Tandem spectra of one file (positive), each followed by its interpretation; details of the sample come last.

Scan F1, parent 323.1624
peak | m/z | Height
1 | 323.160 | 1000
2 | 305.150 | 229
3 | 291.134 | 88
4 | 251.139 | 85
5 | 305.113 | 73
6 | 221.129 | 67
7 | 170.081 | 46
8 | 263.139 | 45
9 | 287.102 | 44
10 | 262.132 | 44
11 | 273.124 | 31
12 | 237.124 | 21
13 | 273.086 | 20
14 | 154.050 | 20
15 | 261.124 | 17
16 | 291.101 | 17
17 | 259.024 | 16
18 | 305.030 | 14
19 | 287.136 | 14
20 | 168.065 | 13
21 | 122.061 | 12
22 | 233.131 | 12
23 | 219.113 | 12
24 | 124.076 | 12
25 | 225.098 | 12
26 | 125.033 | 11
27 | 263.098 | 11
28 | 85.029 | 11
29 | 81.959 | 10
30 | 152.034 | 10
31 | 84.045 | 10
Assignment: Best ion formula, uncertain: C16H23N2O5+. A better scan would help confirm this. Estimated probability 0.86. It comes off at 148 s.
Peak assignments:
m/z 84.045 C4H6NO+
m/z 85.029 C4H5O2+
m/z 122.061 C7H8NO+
m/z 124.076 C7H10NO+ (loss of C9H13NO4)
m/z 152.034 C7H6NO3+ (loss of C9H17NO2)
m/z 154.050 C7H8NO3+ (loss of C9H15NO2)
m/z 168.065 C8H10NO3+ (loss of C8H13NO2)
m/z 170.081 C8H12NO3+ (loss of C8H11NO2)
m/z 219.113 C12H15N2O2+ (loss of C4H8O3)
m/z 221.129 C12H17N2O2+ (loss of C4H6O3)
m/z 233.131 C13H17N2O2+ (loss of C3H6O3)
m/z 237.124 C12H17N2O3+ (loss of C4H6O2)
m/z 251.139 C13H19N2O3+ (loss of C3H4O2)
m/z 261.124 C14H17N2O3+ (loss of C2H6O2)
m/z 262.132 C14H18N2O3+•
m/z 263.139 C14H19N2O3+ (loss of C2H4O2)
m/z 273.124 C15H17N2O3+ (loss of CH6O2)
m/z 291.134 C15H19N2O4+ (loss of CH4O)
m/z 305.150 C16H21N2O4+ (loss of H2O)
m/z 323.160 C16H23N2O5+ (precursor)

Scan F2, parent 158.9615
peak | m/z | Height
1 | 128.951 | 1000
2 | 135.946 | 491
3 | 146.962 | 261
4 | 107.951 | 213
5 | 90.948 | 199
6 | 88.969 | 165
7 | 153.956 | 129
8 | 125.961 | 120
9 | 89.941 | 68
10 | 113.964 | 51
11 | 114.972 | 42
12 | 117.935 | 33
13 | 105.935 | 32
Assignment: Likely inorganic or metal-containing ion. Estimated probability 0.80. It comes off at 151 s.

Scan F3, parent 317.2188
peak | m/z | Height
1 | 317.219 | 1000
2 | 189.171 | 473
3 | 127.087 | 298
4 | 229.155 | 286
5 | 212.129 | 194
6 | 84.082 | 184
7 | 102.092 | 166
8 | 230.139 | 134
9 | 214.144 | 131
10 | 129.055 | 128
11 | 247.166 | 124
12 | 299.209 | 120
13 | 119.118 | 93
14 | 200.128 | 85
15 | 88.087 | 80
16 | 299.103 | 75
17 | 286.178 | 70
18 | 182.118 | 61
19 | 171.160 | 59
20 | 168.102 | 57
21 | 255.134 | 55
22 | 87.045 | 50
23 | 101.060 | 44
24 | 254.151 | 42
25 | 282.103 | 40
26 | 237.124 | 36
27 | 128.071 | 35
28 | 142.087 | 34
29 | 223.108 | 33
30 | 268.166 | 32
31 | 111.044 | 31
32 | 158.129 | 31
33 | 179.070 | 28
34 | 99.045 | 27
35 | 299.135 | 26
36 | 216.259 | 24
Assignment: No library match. Ranked ion formulas (unconfirmed): C14H29N4O4+ 0.71. If right, neutral C14H28N4O4, [M+H]+. Under C14H29N4O4+: fragments: 299.209 C14H27N4O3+, 286.178 C13H24N3O4+, 268.166 C13H22N3O3+, 254.151 C12H20N3O3+, 247.166 C11H23N2O4+, 230.139 C11H20NO4+, 229.155 C11H21N2O3+, 214.144 C11H20NO3+, 212.129 C11H18NO3+, 200.128 C10H18NO3+, 189.171 C8H21N4O+, 182.118 C10H16NO2+, 171.160 C8H19N4+, 168.102 C9H14NO2+, 158.129 C7H16N3O+, 142.087 C7H12NO2+, 129.055 C6H9O3+, 128.071 C6H10NO2+, 127.087 C6H11N2O+, 119.118 C5H15N2O+, 111.044 C6H7O2+, 102.092 C5H12NO+, 101.060 C5H9O2+, 99.045 C5H7O2+, 88.087 C3H10N3+, 87.045 C4H7O2+, 84.082 C5H10N+. Precursor loses H2O to 299.209, CH5N to 286.178, C6H10O4 to 171.160. It comes off at 153 s.

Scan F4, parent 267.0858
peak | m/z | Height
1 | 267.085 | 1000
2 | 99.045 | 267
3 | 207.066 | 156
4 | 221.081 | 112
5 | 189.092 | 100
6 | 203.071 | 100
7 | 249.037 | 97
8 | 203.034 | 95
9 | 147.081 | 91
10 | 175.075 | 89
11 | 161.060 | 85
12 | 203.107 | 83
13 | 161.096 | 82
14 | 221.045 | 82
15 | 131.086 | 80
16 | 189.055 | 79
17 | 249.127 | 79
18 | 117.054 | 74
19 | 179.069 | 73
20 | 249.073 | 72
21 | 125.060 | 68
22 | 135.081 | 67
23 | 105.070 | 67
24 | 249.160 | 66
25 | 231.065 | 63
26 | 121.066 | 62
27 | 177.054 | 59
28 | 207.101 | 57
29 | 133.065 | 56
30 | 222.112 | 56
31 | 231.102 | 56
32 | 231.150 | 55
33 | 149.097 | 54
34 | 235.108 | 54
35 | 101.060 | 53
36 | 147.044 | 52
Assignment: Best ion formula, uncertain: C11H16NaO6+. A better scan would help confirm this. Estimated probability 0.61. It comes off at 161 s.
Peak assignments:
m/z 99.045 C5H7O2+ (loss of C6H9NaO4)
m/z 101.060 C5H9O2+ (loss of C6H7NaO4)
m/z 105.070 C8H9+ (loss of C3H7NaO6)
m/z 117.054 C5H9O3+ (loss of C6H7NaO3)
m/z 121.066 C8H9O+ (loss of C3H7NaO5)
m/z 125.060 C7H9O2+ (loss of C4H7NaO4)
m/z 131.086 C10H11+ (loss of CH5NaO6)
m/z 133.065 C9H9O+ (loss of C2H7NaO5)
m/z 135.081 C9H11O+ (loss of C2H5NaO5)
m/z 147.044 C9H7O2+ (loss of C2H9NaO4)
m/z 147.081 C10H11O+ (loss of CH5NaO5)
m/z 149.097 C10H13O+ (loss of CH3NaO5)
m/z 161.060 C10H9O2+ (loss of CH7NaO4)
m/z 175.075 C9H12NaO2+ (loss of C2H4O4)
m/z 177.054 C8H10NaO3+ (loss of C3H6O3)
m/z 179.069 C8H12NaO3+ (loss of C3H4O3)
m/z 189.055 C11H9O3+ (loss of H7NaO3)
m/z 207.066 C11H11O4+ (loss of H5NaO2)
m/z 221.045 C9H10NaO5+ (loss of C2H6O)
m/z 221.081 C10H14NaO4+ (loss of CH2O2)
m/z 249.073 C11H14NaO5+ (loss of H2O)
m/z 267.085 C11H16NaO6+ (precursor)

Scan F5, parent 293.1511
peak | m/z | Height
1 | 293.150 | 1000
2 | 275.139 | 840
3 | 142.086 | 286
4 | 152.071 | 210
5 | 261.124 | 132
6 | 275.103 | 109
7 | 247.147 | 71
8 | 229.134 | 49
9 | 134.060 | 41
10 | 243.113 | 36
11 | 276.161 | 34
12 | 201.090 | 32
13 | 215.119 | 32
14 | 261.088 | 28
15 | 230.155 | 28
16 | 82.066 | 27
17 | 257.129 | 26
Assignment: C15H21N2O4+; most likely C15H20N2O4 as [M+H]+. No structure assigned. A better scan would help confirm this. Estimated probability 0.78. It comes off at 162 s.
Peak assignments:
m/z 134.060 C8H8NO+ (loss of C7H13NO3)
m/z 142.086 C7H12NO2+ (loss of C8H9NO2)
m/z 152.071 C8H10NO2+ (loss of C7H11NO2)
m/z 229.134 C14H17N2O+ (loss of CH2O2 + H2O)
m/z 243.113 C14H15N2O2+ (loss of CH6O2)
m/z 247.147 C14H19N2O2+ (loss of CH2O2)
m/z 261.124 C14H17N2O3+ (loss of CH4O)
m/z 275.139 C15H19N2O3+ (loss of H2O)
m/z 293.150 C15H21N2O4+ (precursor)

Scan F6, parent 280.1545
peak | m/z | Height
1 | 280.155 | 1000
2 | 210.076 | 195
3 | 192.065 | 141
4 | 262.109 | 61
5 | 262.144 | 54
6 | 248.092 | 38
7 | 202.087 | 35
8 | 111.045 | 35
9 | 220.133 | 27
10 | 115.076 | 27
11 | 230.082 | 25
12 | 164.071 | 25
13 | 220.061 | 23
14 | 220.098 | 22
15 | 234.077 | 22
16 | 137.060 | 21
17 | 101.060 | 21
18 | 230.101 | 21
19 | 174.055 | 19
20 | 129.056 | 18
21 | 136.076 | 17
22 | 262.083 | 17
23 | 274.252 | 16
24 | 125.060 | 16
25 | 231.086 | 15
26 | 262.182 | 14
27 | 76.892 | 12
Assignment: The ion is C15H22NO4+. A better scan would help confirm this. Estimated probability 0.98. It comes off at 163 s.
Peak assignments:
m/z 101.060 C5H9O2+ (loss of C10H13NO2)
m/z 111.045 C6H7O2+ (loss of C9H15NO2)
m/z 115.076 C6H11O2+ (loss of C9H11NO2)
m/z 125.060 C7H9O2+ (loss of C8H13NO2)
m/z 129.056 C6H9O3+ (loss of C9H13NO)
m/z 136.076 C8H10NO+ (loss of C7H12O3)
m/z 137.060 C8H9O2+ (loss of C7H13NO2)
m/z 164.071 C9H10NO2+ (loss of C6H12O2)
m/z 192.065 C10H10NO3+ (loss of C5H12O)
m/z 202.087 C12H12NO2+ (loss of C3H10O2)
m/z 210.076 C10H12NO4+ (loss of C5H10)
m/z 220.098 C12H14NO3+ (loss of C3H8O)
m/z 220.133 C13H18NO2+ (loss of C2H4O2)
m/z 262.144 C15H20NO3+ (loss of H2O)
m/z 280.155 C15H22NO4+ (precursor)

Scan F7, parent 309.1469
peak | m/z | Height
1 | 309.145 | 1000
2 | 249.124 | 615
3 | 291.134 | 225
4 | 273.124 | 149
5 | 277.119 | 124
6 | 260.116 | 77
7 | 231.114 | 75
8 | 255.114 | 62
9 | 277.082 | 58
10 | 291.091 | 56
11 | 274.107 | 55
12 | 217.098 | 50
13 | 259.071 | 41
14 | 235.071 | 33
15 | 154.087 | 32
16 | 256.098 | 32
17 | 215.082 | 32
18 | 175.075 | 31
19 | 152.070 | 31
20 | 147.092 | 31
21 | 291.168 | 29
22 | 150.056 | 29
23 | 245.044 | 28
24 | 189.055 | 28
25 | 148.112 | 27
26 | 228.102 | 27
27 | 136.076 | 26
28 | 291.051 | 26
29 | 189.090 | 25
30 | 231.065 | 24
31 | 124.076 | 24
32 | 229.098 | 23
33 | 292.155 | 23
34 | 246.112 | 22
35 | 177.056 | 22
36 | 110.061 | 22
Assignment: Best ion formula, uncertain: C15H21N2O5+. A better scan would help confirm this. Estimated probability 0.82. It comes off at 164 s.
Peak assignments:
m/z 136.076 C8H10NO+ (loss of C7H11NO4)
m/z 147.092 C9H11N2+ (loss of C6H10O5)
m/z 148.112 C10H14N+ (loss of C5H7NO5)
m/z 150.056 C8H8NO2+ (loss of C7H13NO3)
m/z 152.070 C8H10NO2+ (loss of C7H11NO3)
m/z 154.087 C8H12NO2+ (loss of C7H9NO3)
m/z 175.075 C11H11O2+ (loss of C4H10N2O3)
m/z 189.055 C11H9O3+ (loss of C4H12N2O2)
m/z 215.082 C12H11N2O2+ (loss of C3H10O3)
m/z 217.098 C12H13N2O2+ (loss of C3H8O3)
m/z 228.102 C14H14NO2+ (loss of CH7NO3)
m/z 231.114 C13H15N2O2+ (loss of C2H6O3)
m/z 235.071 C11H11N2O4+ (loss of C4H10O)
m/z 249.124 C13H17N2O3+ (loss of C2H4O2)
m/z 255.114 C15H15N2O2+ (loss of 3 H2O)
m/z 256.098 C15H14NO3+ (loss of 2 H2O + NH3)
m/z 260.116 C14H16N2O3+•
m/z 273.124 C15H17N2O3+ (loss of 2 H2O)
m/z 274.107 C15H16NO4+ (loss of H2O + NH3)
m/z 277.119 C14H17N2O4+ (loss of CH4O)
m/z 291.134 C15H19N2O4+ (loss of H2O)
m/z 309.145 C15H21N2O5+ (precursor)

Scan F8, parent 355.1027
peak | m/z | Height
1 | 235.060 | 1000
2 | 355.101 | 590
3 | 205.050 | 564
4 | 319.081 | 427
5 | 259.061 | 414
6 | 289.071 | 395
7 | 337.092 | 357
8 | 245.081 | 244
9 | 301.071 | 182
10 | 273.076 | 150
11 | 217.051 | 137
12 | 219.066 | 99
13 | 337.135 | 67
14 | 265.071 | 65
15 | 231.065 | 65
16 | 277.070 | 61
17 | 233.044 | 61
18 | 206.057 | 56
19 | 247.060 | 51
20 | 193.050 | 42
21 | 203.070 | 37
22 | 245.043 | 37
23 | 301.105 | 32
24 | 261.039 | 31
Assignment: [M+H]+ of C16H18O9; a weak lead is Biflorin, Cc1cc(=O)c2c(O)c(C3OC(CO)C(O)C(O)C3O)c(O)cc2o1 or something close to it. Estimated probability 0.52. It comes off at 165 s.
Possible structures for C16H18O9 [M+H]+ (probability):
Biflorin, Cc1cc(=O)c2c(O)c(C3OC(CO)C(O)C(O)C3O)c(O)cc2o1 (0.37)
Isobiflorin, Cc1cc(=O)c2c(O)cc(O)c(C3OC(CO)C(O)C(O)C3O)c2o1 (0.21)
other (0.42)
Peak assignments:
m/z 193.050 C10H9O4+ (loss of C6H10O5)
m/z 205.050 C11H9O4+ (loss of C5H10O5)
m/z 217.051 C12H9O4+ (loss of C4H10O5)
m/z 219.066 C12H11O4+ (loss of C4H8O5)
m/z 231.065 C13H11O4+ (loss of C3H8O5)
m/z 233.044 C12H9O5+ (loss of C4H10O4)
m/z 235.060 C12H11O5+ (loss of C4H8O4)
m/z 245.081 C14H13O4+ (loss of C2H6O5)
m/z 247.060 C13H11O5+ (loss of C3H8O4)
m/z 259.061 C14H11O5+ (loss of C2H8O4)
m/z 265.071 C13H13O6+ (loss of C3H6O3)
m/z 273.076 C15H13O5+ (loss of CH6O4)
m/z 277.070 C14H13O6+ (loss of C2H6O3)
m/z 289.071 C15H13O6+ (loss of CH6O3)
m/z 301.071 C16H13O6+ (loss of 3 H2O)
m/z 319.081 C16H15O7+ (loss of 2 H2O)
m/z 337.092 C16H17O8+ (loss of H2O)
m/z 355.101 C16H19O9+ (precursor)

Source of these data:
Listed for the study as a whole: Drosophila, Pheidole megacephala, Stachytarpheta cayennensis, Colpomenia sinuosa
MS platform: Q Exactive
Run details: extract: methanol (100%); material: seawater dissolved organic matter; method: C18 reverse phase, positive mode, Q Exactive; latitude and longitude as deposited: 21.62 N, 158.01 W
Project: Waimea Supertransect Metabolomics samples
